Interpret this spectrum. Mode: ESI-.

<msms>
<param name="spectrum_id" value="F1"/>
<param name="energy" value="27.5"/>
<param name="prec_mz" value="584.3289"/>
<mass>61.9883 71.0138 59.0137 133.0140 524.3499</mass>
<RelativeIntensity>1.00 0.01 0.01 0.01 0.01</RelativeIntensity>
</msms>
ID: Ranked ion formulas (unconfirmed): C26H50NO13-, score 0.83. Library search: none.

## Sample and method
Source given for the study: Solanum nigrum
MS platform: Q Exactive
Dataset: Reference metabolome of Solanum nigrum, several tissues, redundant spectra removed
